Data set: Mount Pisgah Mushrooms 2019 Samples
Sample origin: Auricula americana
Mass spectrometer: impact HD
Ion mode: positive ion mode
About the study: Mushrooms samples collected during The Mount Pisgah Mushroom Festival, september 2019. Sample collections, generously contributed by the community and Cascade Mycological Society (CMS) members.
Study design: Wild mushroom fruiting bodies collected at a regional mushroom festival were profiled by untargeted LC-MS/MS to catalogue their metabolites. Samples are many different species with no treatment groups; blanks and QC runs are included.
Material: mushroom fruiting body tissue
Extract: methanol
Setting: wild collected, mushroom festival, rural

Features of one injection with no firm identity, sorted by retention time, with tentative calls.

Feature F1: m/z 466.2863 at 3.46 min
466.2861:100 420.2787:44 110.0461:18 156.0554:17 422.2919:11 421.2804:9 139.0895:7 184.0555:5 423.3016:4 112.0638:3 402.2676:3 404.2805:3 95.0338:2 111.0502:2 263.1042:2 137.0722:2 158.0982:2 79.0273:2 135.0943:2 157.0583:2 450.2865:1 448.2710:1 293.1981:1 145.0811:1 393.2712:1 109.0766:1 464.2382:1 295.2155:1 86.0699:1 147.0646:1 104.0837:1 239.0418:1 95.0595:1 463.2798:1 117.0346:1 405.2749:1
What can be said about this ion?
Precursor loses CH2O2 to 420.2787. By mass alone: 156.0554 C9H6N3+. No confident formula. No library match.

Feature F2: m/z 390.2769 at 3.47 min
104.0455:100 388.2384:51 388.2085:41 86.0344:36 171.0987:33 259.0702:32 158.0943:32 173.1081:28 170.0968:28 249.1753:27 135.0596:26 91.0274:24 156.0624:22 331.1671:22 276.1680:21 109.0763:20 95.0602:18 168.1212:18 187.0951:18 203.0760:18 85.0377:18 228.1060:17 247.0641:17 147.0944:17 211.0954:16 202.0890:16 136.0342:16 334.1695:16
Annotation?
By mass alone: 170.0968 C12H12N+, 109.0763 C6H9N2+, 95.0602 C5H7N2+. No confident formula. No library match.

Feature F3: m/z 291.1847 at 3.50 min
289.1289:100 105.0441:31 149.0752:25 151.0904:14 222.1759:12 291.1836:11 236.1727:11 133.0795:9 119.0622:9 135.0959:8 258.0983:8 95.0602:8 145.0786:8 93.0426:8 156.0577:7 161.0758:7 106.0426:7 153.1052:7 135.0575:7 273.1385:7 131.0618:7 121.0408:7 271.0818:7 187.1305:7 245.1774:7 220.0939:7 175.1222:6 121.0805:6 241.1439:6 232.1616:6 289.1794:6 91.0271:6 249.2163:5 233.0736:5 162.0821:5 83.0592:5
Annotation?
By mass alone: 105.0441 C6H5N2+, 95.0602 C5H7N2+. No confident formula. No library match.

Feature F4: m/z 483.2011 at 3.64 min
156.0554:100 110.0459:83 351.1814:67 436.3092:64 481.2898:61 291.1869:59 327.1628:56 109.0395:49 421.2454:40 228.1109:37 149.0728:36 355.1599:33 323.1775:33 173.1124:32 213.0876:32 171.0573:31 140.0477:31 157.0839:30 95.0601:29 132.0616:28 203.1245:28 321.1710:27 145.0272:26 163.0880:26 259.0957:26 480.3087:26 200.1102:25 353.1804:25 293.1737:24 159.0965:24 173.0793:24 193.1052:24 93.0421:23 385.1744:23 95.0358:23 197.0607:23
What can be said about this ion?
By mass alone: 156.0554 C9H6N3+, 109.0395 C5H5N2O+, 95.0601 C5H7N2+. No confident formula. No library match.

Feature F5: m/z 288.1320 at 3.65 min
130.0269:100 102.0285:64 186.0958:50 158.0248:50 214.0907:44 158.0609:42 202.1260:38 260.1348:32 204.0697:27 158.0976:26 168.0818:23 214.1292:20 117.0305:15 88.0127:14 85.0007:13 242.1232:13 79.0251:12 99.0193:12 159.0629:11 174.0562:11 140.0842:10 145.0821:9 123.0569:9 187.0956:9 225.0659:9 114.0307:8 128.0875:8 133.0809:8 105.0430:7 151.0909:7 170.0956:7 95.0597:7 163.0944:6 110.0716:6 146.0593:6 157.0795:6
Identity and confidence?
By mass alone: 170.0956 C12H12N+, 95.0597 C5H7N2+. No confident formula. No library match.

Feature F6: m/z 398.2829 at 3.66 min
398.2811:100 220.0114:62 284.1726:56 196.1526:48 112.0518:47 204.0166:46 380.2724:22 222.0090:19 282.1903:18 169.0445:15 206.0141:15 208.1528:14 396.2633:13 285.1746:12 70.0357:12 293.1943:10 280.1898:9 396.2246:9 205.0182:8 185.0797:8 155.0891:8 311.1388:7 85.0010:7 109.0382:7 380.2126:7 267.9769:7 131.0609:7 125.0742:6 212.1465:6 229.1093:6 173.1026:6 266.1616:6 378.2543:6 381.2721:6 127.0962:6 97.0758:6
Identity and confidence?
Precursor loses H2O to 380.2724. By mass alone: 173.1026 C6H13N4O2+, 97.0758 C5H9N2+. No confident formula. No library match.

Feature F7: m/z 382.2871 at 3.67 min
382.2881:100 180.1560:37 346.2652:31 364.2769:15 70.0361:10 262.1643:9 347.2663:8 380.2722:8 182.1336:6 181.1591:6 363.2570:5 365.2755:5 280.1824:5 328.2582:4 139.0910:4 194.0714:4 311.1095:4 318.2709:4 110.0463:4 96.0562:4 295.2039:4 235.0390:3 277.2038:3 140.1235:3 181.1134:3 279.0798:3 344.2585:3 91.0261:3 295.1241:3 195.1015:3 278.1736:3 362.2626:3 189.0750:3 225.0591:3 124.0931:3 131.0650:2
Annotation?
Precursor loses H2O to 364.2769, 2 H2O to 346.2652. No confident formula. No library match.

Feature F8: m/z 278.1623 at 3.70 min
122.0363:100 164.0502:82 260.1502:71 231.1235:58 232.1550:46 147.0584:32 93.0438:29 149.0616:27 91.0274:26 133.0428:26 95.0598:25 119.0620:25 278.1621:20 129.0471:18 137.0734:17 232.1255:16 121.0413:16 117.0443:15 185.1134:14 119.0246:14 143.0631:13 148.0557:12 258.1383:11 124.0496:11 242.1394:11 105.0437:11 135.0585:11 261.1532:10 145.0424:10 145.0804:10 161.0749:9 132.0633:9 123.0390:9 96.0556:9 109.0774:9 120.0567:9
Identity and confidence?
Precursor loses H2O to 260.1502, 2 H2O to 242.1394, CH2O2 to 232.1550. By mass alone: 117.0443 C7H5N2+, 96.0556 C4H6N3+, 95.0598 C5H7N2+. Candidate ion formulas, none certain: C13H20N5O2+ (score 0.15, explains 41%). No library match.

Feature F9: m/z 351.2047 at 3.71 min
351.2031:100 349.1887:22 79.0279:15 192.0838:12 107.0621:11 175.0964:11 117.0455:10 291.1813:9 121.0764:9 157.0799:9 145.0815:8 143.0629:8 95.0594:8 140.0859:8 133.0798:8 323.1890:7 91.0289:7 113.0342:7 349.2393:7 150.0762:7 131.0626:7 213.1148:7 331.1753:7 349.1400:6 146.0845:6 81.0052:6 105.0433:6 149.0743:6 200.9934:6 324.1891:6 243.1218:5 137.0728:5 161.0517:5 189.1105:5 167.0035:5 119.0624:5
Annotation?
By mass alone: 121.0764 C7H9N2+, 113.0342 C4H5N2O2+, 91.0289 C5H3N2+. No confident formula. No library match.

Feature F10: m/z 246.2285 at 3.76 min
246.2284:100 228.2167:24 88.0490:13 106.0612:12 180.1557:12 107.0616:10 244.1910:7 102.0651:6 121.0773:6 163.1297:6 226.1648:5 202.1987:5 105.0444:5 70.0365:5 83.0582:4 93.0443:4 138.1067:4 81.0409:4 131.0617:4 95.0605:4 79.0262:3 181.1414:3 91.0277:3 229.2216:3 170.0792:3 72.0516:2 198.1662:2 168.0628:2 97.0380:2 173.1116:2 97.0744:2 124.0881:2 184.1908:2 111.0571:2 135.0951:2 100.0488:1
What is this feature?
Precursor loses H2O to 228.2167. No confident formula. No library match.

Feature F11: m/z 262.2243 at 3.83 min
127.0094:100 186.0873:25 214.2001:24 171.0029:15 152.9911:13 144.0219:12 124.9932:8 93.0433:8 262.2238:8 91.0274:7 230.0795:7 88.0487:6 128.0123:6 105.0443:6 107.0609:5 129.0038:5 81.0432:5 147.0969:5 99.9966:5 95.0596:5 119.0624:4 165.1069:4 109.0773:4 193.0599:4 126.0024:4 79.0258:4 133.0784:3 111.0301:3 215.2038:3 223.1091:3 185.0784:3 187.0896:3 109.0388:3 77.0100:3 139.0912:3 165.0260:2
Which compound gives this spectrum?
No confident formula. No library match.

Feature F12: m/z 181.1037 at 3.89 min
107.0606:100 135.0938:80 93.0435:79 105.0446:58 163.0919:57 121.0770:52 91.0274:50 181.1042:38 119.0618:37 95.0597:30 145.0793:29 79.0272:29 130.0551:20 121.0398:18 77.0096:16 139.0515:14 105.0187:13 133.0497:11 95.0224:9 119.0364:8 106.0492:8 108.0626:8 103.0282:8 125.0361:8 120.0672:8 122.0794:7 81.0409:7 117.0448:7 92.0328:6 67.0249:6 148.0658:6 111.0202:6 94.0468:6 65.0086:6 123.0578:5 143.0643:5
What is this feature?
Precursor loses H2O to 163.0919. No confident formula. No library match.

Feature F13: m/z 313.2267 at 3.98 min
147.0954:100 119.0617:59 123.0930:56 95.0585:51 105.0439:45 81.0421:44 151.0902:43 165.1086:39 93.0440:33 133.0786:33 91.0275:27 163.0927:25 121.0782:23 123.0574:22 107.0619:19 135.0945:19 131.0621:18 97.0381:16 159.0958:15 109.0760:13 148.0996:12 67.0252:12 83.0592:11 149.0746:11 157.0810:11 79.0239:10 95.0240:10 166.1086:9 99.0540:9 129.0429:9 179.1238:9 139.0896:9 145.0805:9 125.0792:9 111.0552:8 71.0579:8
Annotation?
By mass alone: 111.0552 C5H7N2O+, 109.0760 C6H9N2+, 105.0439 C6H5N2+, 95.0240 C4H3N2O+, 93.0440 C5H5N2+. No confident formula. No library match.

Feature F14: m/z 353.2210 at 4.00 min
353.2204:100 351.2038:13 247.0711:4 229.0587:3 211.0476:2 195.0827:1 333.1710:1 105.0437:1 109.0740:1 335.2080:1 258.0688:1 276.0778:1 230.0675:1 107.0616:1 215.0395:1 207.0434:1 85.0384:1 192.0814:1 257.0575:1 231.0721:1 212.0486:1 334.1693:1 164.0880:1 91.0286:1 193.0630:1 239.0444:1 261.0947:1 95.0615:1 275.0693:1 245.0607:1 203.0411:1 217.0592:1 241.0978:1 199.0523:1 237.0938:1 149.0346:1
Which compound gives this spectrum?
Tentative composition C20H30N2NaO2+. This scan alone may not settle the call.

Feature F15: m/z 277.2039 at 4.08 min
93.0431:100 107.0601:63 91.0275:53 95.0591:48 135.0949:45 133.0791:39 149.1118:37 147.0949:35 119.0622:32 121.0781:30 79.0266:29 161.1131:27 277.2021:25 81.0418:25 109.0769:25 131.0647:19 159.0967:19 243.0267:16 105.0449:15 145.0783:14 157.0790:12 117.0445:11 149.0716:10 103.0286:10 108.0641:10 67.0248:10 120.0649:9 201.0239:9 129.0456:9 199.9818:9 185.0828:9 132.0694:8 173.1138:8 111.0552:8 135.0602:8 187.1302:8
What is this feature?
By mass alone: 117.0445 C7H5N2+, 111.0552 C5H7N2O+, 107.0601 C6H7N2+, 105.0449 C6H5N2+. No confident formula. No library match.

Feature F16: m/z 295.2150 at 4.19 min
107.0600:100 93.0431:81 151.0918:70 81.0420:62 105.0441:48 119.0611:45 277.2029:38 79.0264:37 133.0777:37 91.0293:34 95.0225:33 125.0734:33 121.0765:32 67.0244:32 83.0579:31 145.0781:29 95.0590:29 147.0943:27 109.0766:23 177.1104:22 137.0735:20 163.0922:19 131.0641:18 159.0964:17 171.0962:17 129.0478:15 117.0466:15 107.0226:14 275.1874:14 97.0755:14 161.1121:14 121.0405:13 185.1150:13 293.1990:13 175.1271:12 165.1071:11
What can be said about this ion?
Precursor loses H2O to 277.2029. By mass alone: 121.0765 C7H9N2+, 109.0766 C6H9N2+, 107.0600 C6H7N2+, 105.0441 C6H5N2+, 97.0755 C5H9N2+, 91.0293 C5H3N2+. No confident formula. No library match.
